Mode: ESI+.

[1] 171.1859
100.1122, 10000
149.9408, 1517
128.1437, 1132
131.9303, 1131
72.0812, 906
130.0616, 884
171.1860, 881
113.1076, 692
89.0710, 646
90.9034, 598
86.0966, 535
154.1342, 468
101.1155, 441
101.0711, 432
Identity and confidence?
C10H23N2+; most likely C10H22N2 as [M+H]+. No structure assigned. Estimated probability 0.89. Retention 428 s.
Peak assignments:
171.1860 C10H23N2+ precursor
128.1437 C8H18N+ (C2H5N lost)
113.1076 C6H13N2+ (C4H10 lost)
100.1122 C6H14N+ (C4H9N lost)
86.0966 C5H12N+ (C5H11N lost)
72.0812 C4H10N+ (C6H13N lost)

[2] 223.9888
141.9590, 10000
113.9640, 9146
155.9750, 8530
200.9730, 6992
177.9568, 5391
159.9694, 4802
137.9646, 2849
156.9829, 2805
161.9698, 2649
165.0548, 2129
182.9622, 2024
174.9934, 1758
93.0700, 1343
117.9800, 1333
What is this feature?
Reads as inorganic or metal-containing ion. Estimated probability 0.80. Retention 428 s.

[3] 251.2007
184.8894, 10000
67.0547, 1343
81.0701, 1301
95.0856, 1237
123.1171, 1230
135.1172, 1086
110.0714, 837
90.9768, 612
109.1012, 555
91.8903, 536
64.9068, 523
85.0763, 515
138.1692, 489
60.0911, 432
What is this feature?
Best ion formula, uncertain: C16H27O2+. This scan alone may not settle the call. Much of the strong signal is not assigned to this ion. Retention 430 s.

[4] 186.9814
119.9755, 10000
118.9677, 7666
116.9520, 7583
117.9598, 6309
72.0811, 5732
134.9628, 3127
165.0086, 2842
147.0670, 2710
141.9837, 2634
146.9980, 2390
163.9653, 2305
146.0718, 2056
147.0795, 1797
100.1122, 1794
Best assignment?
Reads as inorganic or metal-containing ion. Estimated probability 0.80. Retention 431 s.

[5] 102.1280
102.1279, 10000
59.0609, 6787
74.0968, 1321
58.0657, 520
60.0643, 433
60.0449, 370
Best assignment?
The ion is C6H16N+. Retention 432 s.

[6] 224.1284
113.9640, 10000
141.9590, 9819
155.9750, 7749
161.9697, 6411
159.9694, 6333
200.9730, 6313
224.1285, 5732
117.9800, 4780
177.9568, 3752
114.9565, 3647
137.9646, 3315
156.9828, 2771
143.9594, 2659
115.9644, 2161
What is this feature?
Best ion formula, uncertain: C12H18NO3+. This scan alone may not settle the call. Much of the strong signal is not assigned to this ion. Retention 435 s.

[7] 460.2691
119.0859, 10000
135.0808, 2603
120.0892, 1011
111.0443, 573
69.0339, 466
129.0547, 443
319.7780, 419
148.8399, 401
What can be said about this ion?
Best ion formula, uncertain: C26H38NO6+. This scan alone may not settle the call. Estimated probability 0.61. Retention 437 s.
Peak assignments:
135.0808 C9H11O+
129.0547 C6H9O3+
119.0859 C9H11+
111.0443 C6H7O2+
69.0339 C4H5O+

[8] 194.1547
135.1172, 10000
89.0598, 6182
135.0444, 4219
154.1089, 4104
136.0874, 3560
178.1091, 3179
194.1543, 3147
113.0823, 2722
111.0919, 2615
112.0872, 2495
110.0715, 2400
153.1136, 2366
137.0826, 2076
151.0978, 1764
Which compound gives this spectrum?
Best ion formula, uncertain: C12H20NO+. This scan alone may not settle the call. Retention 438 s.

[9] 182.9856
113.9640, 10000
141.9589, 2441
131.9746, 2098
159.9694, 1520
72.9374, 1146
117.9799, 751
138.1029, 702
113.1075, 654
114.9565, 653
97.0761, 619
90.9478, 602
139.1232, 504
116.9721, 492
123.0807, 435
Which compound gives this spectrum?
Reads as inorganic or metal-containing ion. Estimated probability 0.80. Retention 441 s.

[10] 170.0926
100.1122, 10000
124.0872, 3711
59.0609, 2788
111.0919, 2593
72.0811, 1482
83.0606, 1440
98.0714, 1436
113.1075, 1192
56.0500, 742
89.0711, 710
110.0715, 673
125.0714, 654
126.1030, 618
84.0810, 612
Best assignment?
C7H12N3O2+; most likely C7H11N3O2 as [M+H]+. No structure assigned. Estimated probability 0.78. Retention 441 s.
Peak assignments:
126.1030 C6H12N3+ (CO2 lost)
125.0714 C6H9N2O+ (CH3NO lost)
124.0872 C6H10N3+ (CH2O2 lost)
111.0919 C6H11N2+ (CHNO2 lost)
110.0715 C5H8N3+ (C2H4O2 lost)
98.0714 C4H8N3+ (C3H4O2 lost)
89.0711 C3H9N2O+ (C4H3NO lost)
84.0810 C5H10N+ (C2H2N2O2 lost)
83.0606 C4H7N2+ (C3H5NO2 lost)
72.0811 C4H10N+ (C3H2N2O2 lost)
59.0609 C2H7N2+ (C5H5NO2 lost)
56.0500 C3H6N+ (C4H6N2O2 lost)
Candidates, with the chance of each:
1-Methyl-L-histidine, Cn1cnc(CC(N)C(=O)O)c1 as [M+H]+ 0.06
3-methylhistidine, C[n+]1c[nH]cc1CC(N)C(=O)O as [M+H]+ 0.06
2-(1H-imidazol-5-ylmethylamino)propanoic acid, CC(NCc1cnc[nH]1)C(=O)O as [M+H]+ 0.04
not listed 0.84

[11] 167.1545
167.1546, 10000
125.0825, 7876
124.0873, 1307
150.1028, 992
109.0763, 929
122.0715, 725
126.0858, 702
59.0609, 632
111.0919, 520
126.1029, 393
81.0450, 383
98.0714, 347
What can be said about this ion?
Best ion formula, uncertain: C10H19N2+. May be an in-source fragment. Retention 442 s.

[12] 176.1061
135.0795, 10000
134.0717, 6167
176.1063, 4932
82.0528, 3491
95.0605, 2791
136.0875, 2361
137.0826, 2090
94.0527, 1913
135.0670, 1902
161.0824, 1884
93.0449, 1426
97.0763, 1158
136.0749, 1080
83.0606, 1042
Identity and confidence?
By mass alone: 161.0824 C8H9N4+, 137.0826 C6H9N4+, 136.0875 C7H10N3+, 135.0670 C6H7N4+, 134.0717 C7H8N3+. No formula scored well. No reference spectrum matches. Retention 445 s.

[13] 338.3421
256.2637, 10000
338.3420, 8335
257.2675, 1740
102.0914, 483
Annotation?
Likely N-cyclohexylhexadecanamide, CCCCCCCCCCCCCCCC(=O)NC1CCCCC1 or a close isomer (C22H43NO, [M+H]+). Estimated probability 0.74. Retention 445 s.
Peak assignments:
338.3420 C22H44NO+ precursor
256.2637 C16H34NO+ (C6H10 lost)
102.0914 C5H12NO+
Candidates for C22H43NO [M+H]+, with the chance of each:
N-cyclohexylhexadecanamide, CCCCCCCCCCCCCCCC(=O)NC1CCCCC1 0.74
not listed 0.26

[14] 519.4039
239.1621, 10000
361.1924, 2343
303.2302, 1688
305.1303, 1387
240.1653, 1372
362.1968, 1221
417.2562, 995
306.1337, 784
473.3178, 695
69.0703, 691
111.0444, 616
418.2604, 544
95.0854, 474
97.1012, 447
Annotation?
By mass alone: 111.0444 C6H7O2+, 69.0703 C5H9+. No formula scored well. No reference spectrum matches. Retention 447 s.

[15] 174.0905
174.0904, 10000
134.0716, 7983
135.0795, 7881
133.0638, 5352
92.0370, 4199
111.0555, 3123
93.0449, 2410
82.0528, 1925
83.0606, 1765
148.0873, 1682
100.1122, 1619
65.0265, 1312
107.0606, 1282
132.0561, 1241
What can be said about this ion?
By mass alone: 134.0716 C7H8N3+, 132.0561 C7H6N3+, 107.0606 C6H7N2+, 100.1122 C6H14N+. No formula scored well. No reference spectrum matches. Retention 451 s.

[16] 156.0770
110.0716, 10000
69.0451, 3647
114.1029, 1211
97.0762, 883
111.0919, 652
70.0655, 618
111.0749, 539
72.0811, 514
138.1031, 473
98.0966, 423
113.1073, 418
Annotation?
Tentatively histidine, NC(Cc1c[nH]cn1)C(=O)O (C6H9N3O2, [M+H]+). Estimated probability 0.63. Retention 452 s.
Peak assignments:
110.0716 C5H8N3+ (CH2O2 lost)
97.0762 C5H9N2+ (CHNO2 lost)
72.0811 C4H10N+ (C2N2O2 lost)
70.0655 C4H8N+ (C2H2N2O2 lost)
69.0451 C3H5N2+ (C3H5NO2 lost)
Candidates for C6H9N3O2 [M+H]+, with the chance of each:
histidine, NC(Cc1c[nH]cn1)C(=O)O 0.63
not listed 0.37

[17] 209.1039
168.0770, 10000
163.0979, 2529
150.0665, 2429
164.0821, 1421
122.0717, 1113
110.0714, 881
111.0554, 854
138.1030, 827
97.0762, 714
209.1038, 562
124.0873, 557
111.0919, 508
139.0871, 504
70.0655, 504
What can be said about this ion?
Best ion formula, uncertain: C9H13N4O2+. Estimated probability 0.88. Retention 453 s.
Peak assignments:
209.1038 C9H13N4O2+ precursor
168.0770 C7H10N3O2+ (C2H3N lost)
164.0821 C8H10N3O+ (CH3NO lost)
163.0979 C8H11N4+ (CH2O2 lost)
150.0665 C7H8N3O+ (C2H5NO lost)
139.0871 C7H11N2O+ (C2H2N2O lost)
138.1030 C7H12N3+ (C2HNO2 lost)
124.0873 C6H10N3+ (C3H3NO2 lost)
122.0717 C6H8N3+ (C3H5NO2 lost)
111.0919 C6H11N2+ (C3H2N2O2 lost)
111.0554 C5H7N2O+ (C4H6N2O lost)
110.0714 C5H8N3+ (C4H5NO2 lost)
97.0762 C5H9N2+ (C4H4N2O2 lost)
70.0655 C4H8N+ (C5H5N3O2 lost)

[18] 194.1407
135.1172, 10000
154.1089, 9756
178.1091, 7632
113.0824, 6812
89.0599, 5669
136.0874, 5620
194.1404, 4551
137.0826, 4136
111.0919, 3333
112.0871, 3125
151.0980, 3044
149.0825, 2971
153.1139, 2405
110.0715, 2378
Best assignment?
Best ion formula, uncertain: C9H16N5+. Estimated probability 0.57. Retention 453 s.
Peak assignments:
194.1404 C9H16N5+ precursor
178.1091 C8H12N5+ (CH4 lost)
154.1089 C6H12N5+ (C3H4 lost)
153.1139 C7H13N4+ (C2H3N lost)
151.0980 C7H11N4+ (C2H5N lost)
149.0825 C7H9N4+ (C2H7N lost)
137.0826 C6H9N4+ (C3H7N lost)
136.0874 C7H10N3+ (C2H6N2 lost)
113.0824 C4H9N4+ (C5H7N lost)
112.0871 C5H10N3+ (C4H6N2 lost)
111.0919 C6H11N2+ (C3H5N3 lost)
110.0715 C5H8N3+ (C4H8N2 lost)

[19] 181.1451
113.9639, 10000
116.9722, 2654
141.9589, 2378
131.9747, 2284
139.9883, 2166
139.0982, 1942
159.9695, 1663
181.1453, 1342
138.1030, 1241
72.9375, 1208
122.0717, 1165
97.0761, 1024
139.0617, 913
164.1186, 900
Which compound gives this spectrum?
The ion is C9H17N4+. Another ion of the same compound would help confirm this. Much of the strong signal is not assigned to this ion. Retention 455 s.

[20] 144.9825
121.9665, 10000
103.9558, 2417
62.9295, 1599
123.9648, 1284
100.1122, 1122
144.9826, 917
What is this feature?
Reads as inorganic or metal-containing ion. Estimated probability 0.80. Retention 460 s.

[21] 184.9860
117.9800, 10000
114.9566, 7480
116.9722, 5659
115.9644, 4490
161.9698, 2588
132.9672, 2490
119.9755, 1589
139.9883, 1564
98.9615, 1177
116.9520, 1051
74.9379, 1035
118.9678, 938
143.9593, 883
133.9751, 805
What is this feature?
Reads as inorganic or metal-containing ion. This scan alone may not settle the call. Estimated probability 0.78. Retention 462 s.

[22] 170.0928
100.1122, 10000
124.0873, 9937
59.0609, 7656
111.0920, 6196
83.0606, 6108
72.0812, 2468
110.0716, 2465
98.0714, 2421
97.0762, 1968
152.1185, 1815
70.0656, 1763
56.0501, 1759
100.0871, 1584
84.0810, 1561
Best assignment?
C7H12N3O2+; most likely C7H11N3O2 as [M+H]+. No structure assigned. Estimated probability 0.79. Retention 463 s.
Peak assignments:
124.0873 C6H10N3+ (CH2O2 lost)
111.0920 C6H11N2+ (CHNO2 lost)
110.0716 C5H8N3+ (C2H4O2 lost)
100.0871 C4H10N3+ (C3H2O2 lost)
98.0714 C4H8N3+ (C3H4O2 lost)
97.0762 C5H9N2+ (C2H3NO2 lost)
84.0810 C5H10N+ (C2H2N2O2 lost)
83.0606 C4H7N2+ (C3H5NO2 lost)
72.0812 C4H10N+ (C3H2N2O2 lost)
70.0656 C4H8N+ (C3H4N2O2 lost)
59.0609 C2H7N2+ (C5H5NO2 lost)
56.0501 C3H6N+ (C4H6N2O2 lost)
Candidates, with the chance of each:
1-Methyl-L-histidine, Cn1cnc(CC(N)C(=O)O)c1 as [M+H]+ 0.06
3-methylhistidine, C[n+]1c[nH]cc1CC(N)C(=O)O as [M+H]+ 0.06
2-(1H-imidazol-5-ylmethylamino)propanoic acid, CC(NCc1cnc[nH]1)C(=O)O as [M+H]+ 0.04
not listed 0.84

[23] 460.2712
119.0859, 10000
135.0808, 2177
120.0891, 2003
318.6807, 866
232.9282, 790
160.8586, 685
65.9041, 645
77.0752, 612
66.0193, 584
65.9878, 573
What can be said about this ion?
Best ion formula, uncertain: C26H38NO6+. This scan alone may not settle the call. Estimated probability 0.70. Retention 467 s.
Peak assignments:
135.0808 C9H11O+
119.0859 C9H11+

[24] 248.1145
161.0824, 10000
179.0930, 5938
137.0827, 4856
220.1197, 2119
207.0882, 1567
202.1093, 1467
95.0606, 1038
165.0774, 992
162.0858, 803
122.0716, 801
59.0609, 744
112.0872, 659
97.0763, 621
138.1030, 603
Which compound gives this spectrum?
Best ion formula, uncertain: C11H14N5O2+. Estimated probability 0.61. Retention 469 s.
Peak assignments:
220.1197 C10H14N5O+ (CO lost)
207.0882 C9H11N4O2+ (C2H3N lost)
202.1093 C10H12N5+ (CH2O2 lost)
179.0930 C8H11N4O+ (C3H3NO lost)
165.0774 C7H9N4O+ (C4H5NO lost)
161.0824 C8H9N4+ (C3H5NO2 lost)
138.1030 C7H12N3+ (C4H2N2O2 lost)
137.0827 C6H9N4+ (C5H5NO2 lost)
122.0716 C6H8N3+ (C5H6N2O2 lost)
112.0872 C5H10N3+ (C6H4N2O2 lost)
97.0763 C5H9N2+ (C6H5N3O2 lost)
95.0606 C5H7N2+ (C6H7N3O2 lost)
59.0609 C2H7N2+ (C9H7N3O2 lost)

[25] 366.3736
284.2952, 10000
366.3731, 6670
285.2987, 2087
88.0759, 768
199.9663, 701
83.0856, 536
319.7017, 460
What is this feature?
Best ion formula, uncertain: C24H48NO+. This scan alone may not settle the call. Estimated probability 0.88. Retention 470 s.
Peak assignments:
366.3731 C24H48NO+ precursor
284.2952 C18H38NO+ (C6H10 lost)
88.0759 C4H10NO+
83.0856 C6H11+
Candidates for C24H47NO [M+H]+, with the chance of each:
N-cyclohexyloctadecanamide, CCCCCCCCCCCCCCCCCC(=O)NC1CCCCC1 0.13
N-cyclohexyl-7-ethyl-2-pentylundecanamide, CCCCCC(CCCCC(CC)CCCC)C(=O)NC1CCCCC1 0.03
N-(3-ethylcyclobutyl)octadecanamide, CCCCCCCCCCCCCCCCCC(=O)NC1CC(CC)C1 0.03
not listed 0.81

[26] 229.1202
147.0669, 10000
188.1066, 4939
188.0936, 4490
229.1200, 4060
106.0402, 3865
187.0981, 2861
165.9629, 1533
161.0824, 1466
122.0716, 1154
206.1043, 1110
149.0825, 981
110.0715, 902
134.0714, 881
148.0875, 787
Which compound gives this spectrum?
Best ion formula, uncertain: C11H13N6+. The call may need more than this one scan. Estimated probability 0.68. Retention 473 s.
Peak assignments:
229.1200 C11H13N6+ precursor
188.1066 C10H12N4+•
188.0936 C9H10N5+ (C2H3N lost)
187.0981 C10H11N4+ (CH2N2 lost)
161.0824 C8H9N4+ (C3H4N2 lost)
149.0825 C7H9N4+ (C4H4N2 lost)
148.0875 C8H10N3+ (C3H3N3 lost)
147.0669 C7H7N4+ (C4H6N2 lost)
134.0714 C7H8N3+ (C4H5N3 lost)
122.0716 C6H8N3+ (C5H5N3 lost)
110.0715 C5H8N3+ (C6H5N3 lost)
106.0402 C5H4N3+ (C6H9N3 lost)

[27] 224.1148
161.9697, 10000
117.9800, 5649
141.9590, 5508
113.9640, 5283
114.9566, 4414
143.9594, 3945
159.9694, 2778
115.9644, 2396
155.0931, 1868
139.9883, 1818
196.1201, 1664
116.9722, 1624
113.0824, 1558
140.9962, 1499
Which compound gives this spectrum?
Mass differences fit CO to 196.1201. By mass alone: 155.0931 C6H11N4O+, 113.0824 C4H9N4+. No formula scored well. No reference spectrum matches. Retention 473 s.

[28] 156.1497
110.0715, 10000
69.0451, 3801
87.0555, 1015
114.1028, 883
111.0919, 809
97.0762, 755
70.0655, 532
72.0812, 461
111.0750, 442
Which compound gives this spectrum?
C8H18N3+; most likely C8H17N3 as [M+H]+. No structure assigned. Much of the strong signal is not assigned to this ion. Retention 475 s.

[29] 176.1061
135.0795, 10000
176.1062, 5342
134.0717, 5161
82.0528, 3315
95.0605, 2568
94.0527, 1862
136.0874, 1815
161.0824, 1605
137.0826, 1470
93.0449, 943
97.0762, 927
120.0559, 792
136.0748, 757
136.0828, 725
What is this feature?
By mass alone: 161.0824 C8H9N4+, 137.0826 C6H9N4+, 136.0874 C7H10N3+, 134.0717 C7H8N3+, 120.0559 C6H6N3+. No formula scored well. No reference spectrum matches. Retention 476 s.

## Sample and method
Organism: Homo sapiens
MS platform: Q Exactive
Material: serum
Data set: U19 T1000 Serum Untargeted Metabolomics
Tags: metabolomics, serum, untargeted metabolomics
